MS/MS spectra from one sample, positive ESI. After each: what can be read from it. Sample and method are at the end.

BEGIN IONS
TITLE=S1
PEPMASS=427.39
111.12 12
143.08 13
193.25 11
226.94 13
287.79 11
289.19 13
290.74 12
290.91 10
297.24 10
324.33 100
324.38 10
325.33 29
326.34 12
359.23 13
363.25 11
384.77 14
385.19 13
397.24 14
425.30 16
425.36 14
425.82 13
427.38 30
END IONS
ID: Ion formula probably C25H51N2O3+. This scan alone may not settle the call. RT 6.5 min.

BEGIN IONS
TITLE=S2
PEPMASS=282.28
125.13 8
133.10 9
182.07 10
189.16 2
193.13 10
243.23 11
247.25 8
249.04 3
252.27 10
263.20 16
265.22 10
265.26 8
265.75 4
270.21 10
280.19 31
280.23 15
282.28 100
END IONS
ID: Ion formula probably C18H36NO+. Another ion of the same compound would help confirm this. RT 5.6 min.

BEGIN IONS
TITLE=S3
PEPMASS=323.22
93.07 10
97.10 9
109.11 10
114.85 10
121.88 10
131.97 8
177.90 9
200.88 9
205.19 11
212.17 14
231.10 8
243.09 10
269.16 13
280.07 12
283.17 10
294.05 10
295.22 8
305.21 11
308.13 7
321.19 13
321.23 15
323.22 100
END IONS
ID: Ion formula probably C17H32NaO4+. Another ion of the same compound would help confirm this. RT 6.2 min.

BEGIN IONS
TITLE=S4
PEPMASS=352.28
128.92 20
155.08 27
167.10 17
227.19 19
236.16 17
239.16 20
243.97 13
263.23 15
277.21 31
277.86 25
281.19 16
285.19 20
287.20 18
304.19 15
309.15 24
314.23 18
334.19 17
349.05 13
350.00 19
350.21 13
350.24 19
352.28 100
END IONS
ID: Ion formula probably C19H39NNaO3+. Another ion of the same compound would help confirm this. RT 5.1 min.

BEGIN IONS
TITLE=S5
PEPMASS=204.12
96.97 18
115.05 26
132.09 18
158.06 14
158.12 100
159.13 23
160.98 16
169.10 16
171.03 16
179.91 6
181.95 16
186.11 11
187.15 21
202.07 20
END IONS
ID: The ion is C9H18NO4+. This scan alone may not settle the call. RT 2.8 min.

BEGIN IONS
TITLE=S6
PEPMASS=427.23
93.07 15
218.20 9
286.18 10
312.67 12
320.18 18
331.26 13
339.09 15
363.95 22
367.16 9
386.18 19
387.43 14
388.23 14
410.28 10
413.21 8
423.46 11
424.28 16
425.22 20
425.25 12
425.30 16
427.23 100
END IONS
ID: Ion formula probably C21H34F2NaO5+. Another ion of the same compound would help confirm this. RT 4.3 min.

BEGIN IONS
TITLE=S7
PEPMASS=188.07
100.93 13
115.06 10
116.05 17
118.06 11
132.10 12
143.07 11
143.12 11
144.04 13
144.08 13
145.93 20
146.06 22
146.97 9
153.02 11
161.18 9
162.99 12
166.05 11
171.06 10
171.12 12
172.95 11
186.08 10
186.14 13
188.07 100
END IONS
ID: Ion formula probably C11H10NO2+. RT 0.9 min.

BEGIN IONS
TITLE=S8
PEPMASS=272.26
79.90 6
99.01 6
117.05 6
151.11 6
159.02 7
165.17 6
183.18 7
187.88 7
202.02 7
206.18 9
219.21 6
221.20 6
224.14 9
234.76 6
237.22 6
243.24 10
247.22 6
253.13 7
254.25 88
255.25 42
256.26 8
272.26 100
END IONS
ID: Ion formula probably C16H34NO2+. Estimated probability 0.84. RT 5.0 min.

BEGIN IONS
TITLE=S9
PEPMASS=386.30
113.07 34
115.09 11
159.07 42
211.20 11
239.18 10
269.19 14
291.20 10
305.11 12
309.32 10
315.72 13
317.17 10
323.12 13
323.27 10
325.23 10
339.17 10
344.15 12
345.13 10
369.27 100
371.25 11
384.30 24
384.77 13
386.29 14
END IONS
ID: Ion formula probably C20H40N3O4+. RT 5.7 min.

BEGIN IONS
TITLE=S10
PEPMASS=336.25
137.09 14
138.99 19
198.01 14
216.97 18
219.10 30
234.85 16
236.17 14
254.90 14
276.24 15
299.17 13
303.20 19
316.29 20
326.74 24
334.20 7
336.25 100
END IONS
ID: Ion formula probably C18H35NNaO3+. Another ion of the same compound would help confirm this. RT 4.6 min.

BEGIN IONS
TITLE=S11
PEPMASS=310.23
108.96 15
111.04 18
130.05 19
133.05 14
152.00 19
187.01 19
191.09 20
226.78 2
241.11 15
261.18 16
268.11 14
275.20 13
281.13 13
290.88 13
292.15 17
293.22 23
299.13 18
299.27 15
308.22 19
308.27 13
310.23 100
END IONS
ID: Ion formula probably C16H33NNaO3+. Another ion of the same compound would help confirm this. RT 4.4 min.

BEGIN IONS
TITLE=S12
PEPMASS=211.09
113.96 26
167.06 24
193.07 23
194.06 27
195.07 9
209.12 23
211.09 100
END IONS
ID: Ion formula probably C9H16NaO4+. Another ion of the same compound would help confirm this. RT 3.2 min.

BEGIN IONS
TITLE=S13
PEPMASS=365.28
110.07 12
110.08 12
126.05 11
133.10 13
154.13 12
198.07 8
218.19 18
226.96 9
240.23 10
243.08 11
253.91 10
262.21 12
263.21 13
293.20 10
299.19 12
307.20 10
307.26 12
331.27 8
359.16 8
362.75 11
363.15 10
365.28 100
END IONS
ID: Ion formula probably C19H38N2NaO3+. This scan alone may not settle the call. RT 4.8 min.

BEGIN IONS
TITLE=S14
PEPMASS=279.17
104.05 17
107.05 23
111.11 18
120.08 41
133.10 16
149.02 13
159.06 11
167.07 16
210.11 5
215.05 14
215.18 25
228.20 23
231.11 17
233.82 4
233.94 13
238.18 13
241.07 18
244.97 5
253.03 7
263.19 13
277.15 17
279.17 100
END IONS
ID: Ion formula probably C15H23N2O3+. This scan alone may not settle the call. RT 2.6 min.

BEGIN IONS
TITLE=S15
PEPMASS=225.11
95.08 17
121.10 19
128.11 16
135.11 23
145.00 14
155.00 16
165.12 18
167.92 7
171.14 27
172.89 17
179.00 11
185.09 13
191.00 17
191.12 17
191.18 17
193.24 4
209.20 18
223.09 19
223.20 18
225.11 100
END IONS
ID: Ion formula probably C10H18NaO4+. Another ion of the same compound would help confirm this. RT 4.0 min.

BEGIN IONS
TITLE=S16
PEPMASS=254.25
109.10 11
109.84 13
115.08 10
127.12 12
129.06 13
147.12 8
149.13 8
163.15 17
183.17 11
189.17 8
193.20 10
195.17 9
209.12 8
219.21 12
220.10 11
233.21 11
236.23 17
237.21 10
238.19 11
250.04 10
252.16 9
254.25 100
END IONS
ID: Ion formula probably C16H32NO+. This scan alone may not settle the call. RT 5.0 min.

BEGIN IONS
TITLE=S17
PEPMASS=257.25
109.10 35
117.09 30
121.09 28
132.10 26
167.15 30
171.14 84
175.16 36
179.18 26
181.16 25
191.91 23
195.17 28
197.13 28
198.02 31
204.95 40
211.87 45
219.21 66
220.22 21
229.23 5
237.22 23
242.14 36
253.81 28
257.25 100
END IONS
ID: Ion formula probably C16H33O2+. This scan alone may not settle the call. RT 0.9 min.

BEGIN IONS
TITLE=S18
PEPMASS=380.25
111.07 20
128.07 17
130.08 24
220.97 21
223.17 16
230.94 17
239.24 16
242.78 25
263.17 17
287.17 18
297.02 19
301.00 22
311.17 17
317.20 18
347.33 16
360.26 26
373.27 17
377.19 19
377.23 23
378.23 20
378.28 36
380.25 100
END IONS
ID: Ion formula probably C18H35N3NaO4+. Another ion of the same compound would help confirm this. RT 5.1 min.

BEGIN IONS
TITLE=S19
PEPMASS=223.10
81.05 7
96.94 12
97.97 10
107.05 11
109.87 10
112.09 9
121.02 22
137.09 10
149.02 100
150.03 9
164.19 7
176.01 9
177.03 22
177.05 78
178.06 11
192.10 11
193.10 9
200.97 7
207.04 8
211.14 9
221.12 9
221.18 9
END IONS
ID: The ion is C12H15O4+. RT 4.9 min.

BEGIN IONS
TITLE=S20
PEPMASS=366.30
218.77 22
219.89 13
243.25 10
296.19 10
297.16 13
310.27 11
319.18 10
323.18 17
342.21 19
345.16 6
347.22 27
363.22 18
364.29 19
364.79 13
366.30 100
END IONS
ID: Ion formula probably C20H41NNaO3+. Another ion of the same compound would help confirm this. RT 5.5 min.

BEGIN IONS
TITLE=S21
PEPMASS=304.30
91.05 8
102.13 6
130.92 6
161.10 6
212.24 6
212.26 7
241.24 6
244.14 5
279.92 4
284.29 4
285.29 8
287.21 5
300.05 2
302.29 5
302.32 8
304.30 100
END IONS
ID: Ion formula probably C21H38N+. RT 5.8 min.

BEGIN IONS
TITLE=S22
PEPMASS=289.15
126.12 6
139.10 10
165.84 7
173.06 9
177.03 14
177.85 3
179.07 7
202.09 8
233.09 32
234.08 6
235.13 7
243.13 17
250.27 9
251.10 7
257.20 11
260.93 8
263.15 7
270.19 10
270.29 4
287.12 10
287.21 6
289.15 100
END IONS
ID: Ion formula probably C12H27NaO4P+. This scan alone may not settle the call. RT 6.0 min.

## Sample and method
Organism: Homo sapiens
MS platform: maXis
Preparation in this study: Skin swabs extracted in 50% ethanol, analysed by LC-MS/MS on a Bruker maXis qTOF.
Study design: Skin swab samples were collected from 17 facial spots of one volunteer every day for 10 days to map the skin surface chemistry over time. Beauty products used by the subject were also analysed to relate skin molecules to product exposure.
Time: day 7
Material: facial skin swab
Project: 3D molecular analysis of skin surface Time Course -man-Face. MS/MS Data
